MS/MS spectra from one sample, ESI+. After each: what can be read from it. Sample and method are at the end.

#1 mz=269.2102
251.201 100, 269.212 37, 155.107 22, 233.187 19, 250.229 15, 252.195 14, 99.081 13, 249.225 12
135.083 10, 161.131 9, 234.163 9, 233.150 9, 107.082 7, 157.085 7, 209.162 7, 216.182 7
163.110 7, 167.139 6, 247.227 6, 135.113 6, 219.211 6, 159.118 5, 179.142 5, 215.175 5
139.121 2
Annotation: C16H29O3+; most likely C16H28O3 as [M+H]+. No structure assigned. (p = 0.76). Elutes at 5.7 min.
Annotated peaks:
- 269.212: C16H29O3+ precursor
- 251.201: C16H27O2+
- 233.187: C16H25O+
- 179.142: C12H19O+
- 157.085: C8H13O3+
- 155.107: C9H15O2+
- 99.081: C6H11O+

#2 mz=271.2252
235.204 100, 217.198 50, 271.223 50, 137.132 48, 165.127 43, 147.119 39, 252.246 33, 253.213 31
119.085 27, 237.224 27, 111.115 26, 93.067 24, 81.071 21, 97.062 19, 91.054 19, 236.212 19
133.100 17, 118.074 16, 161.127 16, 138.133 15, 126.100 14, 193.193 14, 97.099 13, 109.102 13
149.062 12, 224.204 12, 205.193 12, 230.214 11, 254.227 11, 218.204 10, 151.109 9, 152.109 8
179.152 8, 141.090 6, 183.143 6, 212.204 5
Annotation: Precursor loses H2O to 253.213, 2 H2O to 235.204. Fragments with one fitting formula: 137.132 C10H17+. Elutes at 5.8 min.

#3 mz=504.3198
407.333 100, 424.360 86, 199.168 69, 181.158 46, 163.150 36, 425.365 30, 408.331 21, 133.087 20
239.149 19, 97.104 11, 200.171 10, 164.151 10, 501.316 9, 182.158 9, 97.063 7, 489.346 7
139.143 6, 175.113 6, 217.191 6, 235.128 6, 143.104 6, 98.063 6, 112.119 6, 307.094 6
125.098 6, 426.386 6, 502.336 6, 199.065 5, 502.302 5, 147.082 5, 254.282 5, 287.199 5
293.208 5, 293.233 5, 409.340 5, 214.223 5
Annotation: Ion formula probably C22H50NO9S+. This scan alone may not settle the call. (p = 0.73). Elutes at 5.8 min.
Annotated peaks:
- 408.331: C21H46NO6+
- 407.333: C22H47O6+
- 293.233: C15H33O5+
- 254.282: C17H36N+
- 239.149: C10H23O6+
- 199.168: C12H23O2+
- 181.158: C12H21O+
- 175.113: C9H19OS+
- 147.082: C7H15OS+
- 133.087: C6H13O3+

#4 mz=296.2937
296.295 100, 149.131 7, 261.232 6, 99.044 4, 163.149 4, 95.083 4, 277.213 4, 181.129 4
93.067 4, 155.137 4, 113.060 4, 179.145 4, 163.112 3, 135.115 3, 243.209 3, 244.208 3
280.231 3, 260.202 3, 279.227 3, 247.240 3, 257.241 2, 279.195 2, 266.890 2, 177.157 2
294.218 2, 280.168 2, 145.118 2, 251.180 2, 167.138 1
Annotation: Ion formula probably C19H38NO+. Elutes at 5.9 min.

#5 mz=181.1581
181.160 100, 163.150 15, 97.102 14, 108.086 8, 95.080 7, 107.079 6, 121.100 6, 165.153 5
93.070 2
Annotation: Ion formula probably C12H21O+. Possibly formed in the source. Elutes at 5.8 min.

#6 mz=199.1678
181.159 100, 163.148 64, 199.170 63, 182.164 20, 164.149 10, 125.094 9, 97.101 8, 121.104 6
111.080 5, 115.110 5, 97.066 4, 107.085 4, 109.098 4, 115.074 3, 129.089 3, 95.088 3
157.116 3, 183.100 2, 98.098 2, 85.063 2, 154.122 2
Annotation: Composition C12H23O2+; not identified further. Likely class: Lactones. This scan alone may not settle the call. (p = 0.98). Elutes at 5.8 min.
Annotated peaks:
- 199.170: C12H23O2+ precursor
- 181.159: C12H21O+
- 163.148: C12H19+
- 115.110: C7H15O+
- 111.080: C7H11O+
- 97.101: C7H13+

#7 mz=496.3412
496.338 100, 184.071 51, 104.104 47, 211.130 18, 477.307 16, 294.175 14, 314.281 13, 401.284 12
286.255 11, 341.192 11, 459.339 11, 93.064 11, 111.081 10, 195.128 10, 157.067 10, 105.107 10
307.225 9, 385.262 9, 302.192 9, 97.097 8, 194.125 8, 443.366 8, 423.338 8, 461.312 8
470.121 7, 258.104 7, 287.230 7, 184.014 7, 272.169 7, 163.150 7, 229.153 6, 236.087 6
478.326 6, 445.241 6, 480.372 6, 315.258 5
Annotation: Ion formula probably C24H51NO7P+. Elutes at 5.9 min.

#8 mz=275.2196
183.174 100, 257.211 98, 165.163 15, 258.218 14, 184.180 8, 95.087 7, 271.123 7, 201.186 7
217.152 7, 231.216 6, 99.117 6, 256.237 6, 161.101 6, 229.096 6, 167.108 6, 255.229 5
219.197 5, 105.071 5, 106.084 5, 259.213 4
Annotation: Likely the lipid MG 12:0 (C15H30O4, [M+H]+). (p = 0.89). Elutes at 5.8 min.
Annotated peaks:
- 257.211: C15H29O3+
- 201.186: C12H25O2+
- 183.174: C12H23O+
- 165.163: C12H21+
- 99.117: C7H15+
- 95.087: C7H11+

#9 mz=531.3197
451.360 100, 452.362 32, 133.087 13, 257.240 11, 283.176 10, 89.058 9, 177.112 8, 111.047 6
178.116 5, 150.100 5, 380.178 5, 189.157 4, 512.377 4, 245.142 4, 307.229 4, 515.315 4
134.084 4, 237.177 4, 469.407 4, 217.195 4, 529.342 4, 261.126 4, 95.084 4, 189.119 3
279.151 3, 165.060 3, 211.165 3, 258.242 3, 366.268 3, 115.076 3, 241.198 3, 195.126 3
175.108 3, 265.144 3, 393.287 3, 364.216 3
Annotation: [M+H]+ of C24H50O10S; a weak lead is CCCCCCCCCCCCOCCOCCOCCOCCOCCOCCOS(=O)(=O)O or something close to it. Likely class: Organic sulfuric acids and derivatives. This scan alone may not settle the call. (p = 0.60). Elutes at 5.9 min.
Ranked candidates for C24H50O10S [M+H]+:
- CCCCCCCCCCCCOCCOCCOCCOCCOCCOCCOS(=O)(=O)O 60%
- not listed 40%
Annotated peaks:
- 451.360: C24H51O7+
- 307.229: C16H35O3S+
- 283.176: C12H27O7+
- 177.112: C8H17O4+
- 89.058: C4H9O2+

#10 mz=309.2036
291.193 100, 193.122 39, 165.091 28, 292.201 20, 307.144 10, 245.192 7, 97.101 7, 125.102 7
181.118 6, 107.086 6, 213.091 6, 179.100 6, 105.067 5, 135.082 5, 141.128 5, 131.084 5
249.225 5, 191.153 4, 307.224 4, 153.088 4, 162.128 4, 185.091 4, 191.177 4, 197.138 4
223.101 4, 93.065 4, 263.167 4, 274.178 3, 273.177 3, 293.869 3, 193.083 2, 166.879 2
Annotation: Composition C18H29O4+; not identified further. This scan alone may not settle the call. (p = 0.91). Elutes at 5.8 min.
Ranked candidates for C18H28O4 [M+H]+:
- C=CCC1OC2OC3(C)CCC4C(C)CCC(C1C)C24OO3 12%
- not listed 88%
Annotated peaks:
- 291.193: C18H27O3+
- 193.122: C12H17O2+
- 191.177: C14H23+
- 165.091: C10H13O2+
- 107.086: C8H11+
- 97.101: C7H13+

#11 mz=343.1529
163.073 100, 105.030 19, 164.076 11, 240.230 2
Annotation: Composition C20H23O5+; not identified further. This scan alone may not settle the call. Some main peaks are unassigned, so the spectrum may be mixed. Elutes at 5.9 min.

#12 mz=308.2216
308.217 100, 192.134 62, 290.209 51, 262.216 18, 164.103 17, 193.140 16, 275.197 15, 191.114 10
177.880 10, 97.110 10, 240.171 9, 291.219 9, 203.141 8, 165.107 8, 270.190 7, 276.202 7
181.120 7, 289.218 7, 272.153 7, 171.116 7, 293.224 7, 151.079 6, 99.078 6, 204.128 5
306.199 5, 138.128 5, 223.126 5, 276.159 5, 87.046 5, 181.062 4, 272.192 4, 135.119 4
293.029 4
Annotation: Precursor loses CH2O2 to 262.216. Fragments with one fitting formula: 138.128 C9H16N+. Elutes at 5.7 min.

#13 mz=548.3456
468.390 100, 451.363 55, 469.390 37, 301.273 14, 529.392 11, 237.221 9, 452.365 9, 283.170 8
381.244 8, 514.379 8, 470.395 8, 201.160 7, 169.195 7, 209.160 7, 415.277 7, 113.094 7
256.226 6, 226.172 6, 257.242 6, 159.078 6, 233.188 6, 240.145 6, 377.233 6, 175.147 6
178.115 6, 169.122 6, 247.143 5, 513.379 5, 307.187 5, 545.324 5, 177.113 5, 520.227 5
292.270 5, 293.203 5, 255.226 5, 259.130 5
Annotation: Ion formula probably C24H54NO10S+. This scan alone may not settle the call. Elutes at 5.9 min.

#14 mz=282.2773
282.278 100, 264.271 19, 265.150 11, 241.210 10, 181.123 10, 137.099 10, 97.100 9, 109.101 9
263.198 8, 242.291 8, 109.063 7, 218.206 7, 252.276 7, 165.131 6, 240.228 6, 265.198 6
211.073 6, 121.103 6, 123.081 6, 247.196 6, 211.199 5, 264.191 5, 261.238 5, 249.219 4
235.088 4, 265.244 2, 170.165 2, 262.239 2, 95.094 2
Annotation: Ion formula probably C18H36NO+. Elutes at 5.7 min.

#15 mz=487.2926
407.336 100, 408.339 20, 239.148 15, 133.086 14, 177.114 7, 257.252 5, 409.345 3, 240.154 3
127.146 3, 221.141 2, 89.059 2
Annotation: Likely C12-alkyl-5-ethoxy-sulfate, CCCCCCCCCCCCOCCOCCOCCOCCOCCOS(=O)(=O)O or a close isomer (C22H46O9S, [M+H]+). Likely class: Organic sulfuric acids and derivatives. (p = 0.74). Elutes at 5.8 min.
Ranked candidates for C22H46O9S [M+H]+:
- C12-alkyl-5-ethoxy-sulfate, CCCCCCCCCCCCOCCOCCOCCOCCOCCOS(=O)(=O)O 74%
- not listed 26%
Annotated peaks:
- 407.336: C22H47O6+
- 239.148: C10H23O6+
- 133.086: C6H13O3+

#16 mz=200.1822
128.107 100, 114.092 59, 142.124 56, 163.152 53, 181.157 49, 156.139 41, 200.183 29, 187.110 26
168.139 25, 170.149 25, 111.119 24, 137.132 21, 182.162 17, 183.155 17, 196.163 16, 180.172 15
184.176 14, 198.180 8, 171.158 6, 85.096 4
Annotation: Precursor loses NH3 to 183.155. Elutes at 5.9 min.

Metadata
Species: Homo sapiens
Instrument: maXis
Study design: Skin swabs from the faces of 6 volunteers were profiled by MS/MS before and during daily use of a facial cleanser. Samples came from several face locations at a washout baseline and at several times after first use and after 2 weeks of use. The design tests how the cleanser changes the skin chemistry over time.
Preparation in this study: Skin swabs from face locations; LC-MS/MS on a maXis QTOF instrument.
Sample: treatment: Colgate facial cleanser; time: day 1, 24 hours after first use; material: facial skin swab
Dataset: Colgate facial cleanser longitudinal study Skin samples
